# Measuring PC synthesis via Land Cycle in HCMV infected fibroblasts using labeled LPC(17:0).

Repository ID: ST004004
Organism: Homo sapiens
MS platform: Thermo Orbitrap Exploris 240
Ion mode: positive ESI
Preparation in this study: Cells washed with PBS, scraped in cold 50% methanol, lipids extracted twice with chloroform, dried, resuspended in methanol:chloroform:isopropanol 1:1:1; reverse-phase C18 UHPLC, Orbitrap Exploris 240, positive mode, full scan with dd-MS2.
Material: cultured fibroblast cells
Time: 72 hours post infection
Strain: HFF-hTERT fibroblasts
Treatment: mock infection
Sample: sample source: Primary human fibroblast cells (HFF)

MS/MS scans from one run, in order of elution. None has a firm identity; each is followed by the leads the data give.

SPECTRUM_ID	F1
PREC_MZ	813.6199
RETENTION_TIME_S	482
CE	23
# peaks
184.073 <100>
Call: Lipid PC 38:3 (C46H86NO8P, [M+H]+); chains and positions are not fixed. What was isolated is the M+1 isotope of that ion.

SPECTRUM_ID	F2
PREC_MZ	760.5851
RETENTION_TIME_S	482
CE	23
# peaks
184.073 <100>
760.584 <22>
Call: Likely formula C42H82NO8P ([M+H]+, ion C42H83NO8P+).
Annotated peaks: 184.073 C5H15NO4P+ | 760.584 C42H83NO8P+ (precursor)

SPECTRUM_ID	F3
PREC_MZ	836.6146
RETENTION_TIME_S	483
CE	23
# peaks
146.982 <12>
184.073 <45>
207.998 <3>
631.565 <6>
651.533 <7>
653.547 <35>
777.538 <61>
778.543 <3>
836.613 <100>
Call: Best ion formula, uncertain: C48H87NO8P+.
Annotated peaks: 184.073 C5H15NO4P+ | 631.565 C41H75O4+ | 653.547 C36H78O7P+ (loss of C12H9NO) | 836.613 C48H87NO8P+ (precursor)

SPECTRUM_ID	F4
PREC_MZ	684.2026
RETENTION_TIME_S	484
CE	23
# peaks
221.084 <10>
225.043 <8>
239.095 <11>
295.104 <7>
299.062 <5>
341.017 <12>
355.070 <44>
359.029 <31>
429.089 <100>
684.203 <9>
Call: Reads as siloxane background ion.

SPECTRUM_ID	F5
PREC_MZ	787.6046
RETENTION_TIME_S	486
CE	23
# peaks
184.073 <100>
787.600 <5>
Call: Composition C44H85NO8P+; not identified further. Likely class: Glycerophospholipids. What was isolated is the M+1 isotope of that ion.

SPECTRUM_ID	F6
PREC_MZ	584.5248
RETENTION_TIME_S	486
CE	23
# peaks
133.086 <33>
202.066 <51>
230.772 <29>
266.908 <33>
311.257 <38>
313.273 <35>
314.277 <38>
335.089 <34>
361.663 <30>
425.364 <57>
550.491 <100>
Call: Best ion formula, uncertain: C35H70NO5+.

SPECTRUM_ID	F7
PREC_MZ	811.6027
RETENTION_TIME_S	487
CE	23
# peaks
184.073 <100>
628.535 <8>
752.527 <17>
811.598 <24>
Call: Probably PC 38:4, C46H84NO8P, as [M+H]+. What was isolated is the M+1 isotope of that ion. The spectrum may be mixed.

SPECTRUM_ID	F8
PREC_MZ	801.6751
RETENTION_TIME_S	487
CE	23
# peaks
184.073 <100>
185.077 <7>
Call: Probably SM 41:2;O2, C46H91N2O6P, as [M+H]+. What was isolated is the M+2 isotope of that ion.

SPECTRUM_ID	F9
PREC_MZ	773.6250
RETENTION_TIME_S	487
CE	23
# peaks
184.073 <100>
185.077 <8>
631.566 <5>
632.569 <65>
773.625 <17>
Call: Probably PC O-36:2, C44H86NO7P, as [M+H]+. What was isolated is the M+1 isotope of that ion. The spectrum may be mixed.

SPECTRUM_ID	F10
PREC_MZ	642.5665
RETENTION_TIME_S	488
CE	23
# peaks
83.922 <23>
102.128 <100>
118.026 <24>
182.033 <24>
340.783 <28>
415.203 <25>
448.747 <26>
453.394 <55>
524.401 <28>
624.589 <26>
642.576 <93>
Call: Candidate ion formulas, none certain: C38H76NO6+ (score 0.63, explains 39%). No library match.

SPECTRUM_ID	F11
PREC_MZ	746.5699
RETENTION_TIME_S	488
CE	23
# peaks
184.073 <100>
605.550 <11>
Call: Best ion formula, uncertain: C41H81NO8P+. Likely class: Glycerophospholipids. The spectrum may be mixed.
Annotated peaks: 184.073 C5H15NO4P+ | 605.550 C39H73O4+ (loss of C2H8NO4P)

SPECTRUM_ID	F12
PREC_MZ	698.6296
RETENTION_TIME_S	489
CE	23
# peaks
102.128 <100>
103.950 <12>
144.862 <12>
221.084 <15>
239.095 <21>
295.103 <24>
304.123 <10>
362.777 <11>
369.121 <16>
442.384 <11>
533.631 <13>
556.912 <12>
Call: Best ion formula, uncertain: C42H84NO6+. A better scan would help confirm this.

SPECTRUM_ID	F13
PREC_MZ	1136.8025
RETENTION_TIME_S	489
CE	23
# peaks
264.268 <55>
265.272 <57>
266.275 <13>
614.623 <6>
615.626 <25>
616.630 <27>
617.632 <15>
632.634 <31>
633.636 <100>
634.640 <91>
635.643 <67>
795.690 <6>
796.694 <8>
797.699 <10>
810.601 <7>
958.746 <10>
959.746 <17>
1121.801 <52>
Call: Composition C60H114NO18+; not identified further.

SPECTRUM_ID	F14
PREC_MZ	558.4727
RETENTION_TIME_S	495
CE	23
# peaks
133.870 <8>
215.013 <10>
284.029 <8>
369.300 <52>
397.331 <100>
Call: Best ion formula, uncertain: C32H64NO6+.
Annotated peaks: 369.300 C22H41O4+ (loss of C10H23NO2) | 397.331 C24H45O4+ (loss of C8H19NO2)

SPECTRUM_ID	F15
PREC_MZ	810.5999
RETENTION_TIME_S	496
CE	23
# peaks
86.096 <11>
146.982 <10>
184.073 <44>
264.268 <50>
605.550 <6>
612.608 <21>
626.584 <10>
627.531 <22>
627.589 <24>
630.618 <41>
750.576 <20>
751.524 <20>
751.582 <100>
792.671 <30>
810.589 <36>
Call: Best ion formula, uncertain: C46H85NO8P+. A better scan would help confirm this. The spectrum may be mixed.

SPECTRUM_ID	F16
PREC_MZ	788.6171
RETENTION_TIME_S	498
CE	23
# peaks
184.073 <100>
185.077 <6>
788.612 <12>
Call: Probably PC 36:1, C44H86NO8P, as [M+H]+.
Annotated peaks: 184.073 C5H15NO4P+ | 788.612 C44H87NO8P+ (precursor)

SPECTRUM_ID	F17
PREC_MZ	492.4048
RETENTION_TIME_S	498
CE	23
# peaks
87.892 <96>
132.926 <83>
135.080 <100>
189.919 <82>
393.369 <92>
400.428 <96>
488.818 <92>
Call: Best ion formula, uncertain: C30H54NO4+. A better scan would help confirm this. Some main peaks are unassigned, so the spectrum may be mixed.

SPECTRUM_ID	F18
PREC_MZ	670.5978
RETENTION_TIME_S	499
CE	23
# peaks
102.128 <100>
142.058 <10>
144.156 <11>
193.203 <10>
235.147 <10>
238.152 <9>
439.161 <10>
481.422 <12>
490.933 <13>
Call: Composition C40H80NO6+; not identified further. Likely class: Glycerolipids. A better scan would help confirm this.

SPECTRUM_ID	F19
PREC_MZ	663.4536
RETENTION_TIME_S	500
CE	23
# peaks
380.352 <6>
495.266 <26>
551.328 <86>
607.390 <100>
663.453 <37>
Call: Likely Tris(2,4-di-tert-butylphenyl)phosphate, CC(C)(C)c1ccc(OP(=O)(Oc2ccc(C(C)(C)C)cc2C(C)(C)C)Oc2ccc(C(C)(C)C)cc2C(C)(C)C)c(C(C)(C)C)c1 (C42H63O4P, [M+H]+). Likely class: Organic phosphoric acids and derivatives.
Structure candidates for C42H63O4P [M+H]+, most likely first: 78% Tris(2,4-di-tert-butylphenyl)phosphate, CC(C)(C)c1ccc(OP(=O)(Oc2ccc(C(C)(C)C)cc2C(C)(C)C)Oc2ccc(C(C)(C)C)cc2C(C)(C)C)c(C(C)(C)C)c1 | 22% none of these
Annotated peaks: 495.266 C30H40O4P+ (loss of C12H24) | 551.328 C34H48O4P+ (loss of C8H16) | 607.390 C38H56O4P+ (loss of C4H8) | 663.453 C42H64O4P+ (precursor)

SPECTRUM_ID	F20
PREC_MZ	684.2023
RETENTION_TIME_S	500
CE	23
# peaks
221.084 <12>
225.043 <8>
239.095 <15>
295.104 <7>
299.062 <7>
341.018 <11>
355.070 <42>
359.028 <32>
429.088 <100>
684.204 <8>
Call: Reads as siloxane background ion.

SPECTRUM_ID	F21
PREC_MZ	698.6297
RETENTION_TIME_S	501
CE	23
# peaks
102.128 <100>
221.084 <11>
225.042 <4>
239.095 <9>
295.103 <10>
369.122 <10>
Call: Best ion formula, uncertain: C42H84NO6+. A better scan would help confirm this.
Annotated peaks: 102.128 C6H16N+

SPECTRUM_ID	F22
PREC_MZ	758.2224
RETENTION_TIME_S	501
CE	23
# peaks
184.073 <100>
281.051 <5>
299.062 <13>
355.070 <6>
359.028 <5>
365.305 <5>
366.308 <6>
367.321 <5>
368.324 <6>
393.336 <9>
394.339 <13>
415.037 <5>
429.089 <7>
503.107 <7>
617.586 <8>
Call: Reads as siloxane background ion. A better scan would help confirm this. The spectrum may be mixed.

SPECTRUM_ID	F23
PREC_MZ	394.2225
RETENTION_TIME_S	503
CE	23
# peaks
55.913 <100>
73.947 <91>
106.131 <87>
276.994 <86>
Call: Best ion formula, uncertain: C21H32NO6+. A better scan would help confirm this.

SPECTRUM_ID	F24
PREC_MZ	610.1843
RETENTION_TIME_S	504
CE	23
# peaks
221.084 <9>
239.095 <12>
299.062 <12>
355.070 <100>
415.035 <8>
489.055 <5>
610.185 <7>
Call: Reads as siloxane background ion.

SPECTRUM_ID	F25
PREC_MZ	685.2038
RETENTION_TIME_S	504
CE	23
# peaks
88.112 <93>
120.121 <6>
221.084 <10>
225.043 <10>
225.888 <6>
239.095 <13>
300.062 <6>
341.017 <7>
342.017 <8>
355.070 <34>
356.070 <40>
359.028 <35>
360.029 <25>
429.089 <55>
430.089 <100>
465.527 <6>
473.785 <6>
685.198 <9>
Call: Reads as siloxane background ion. The spectrum may be mixed.
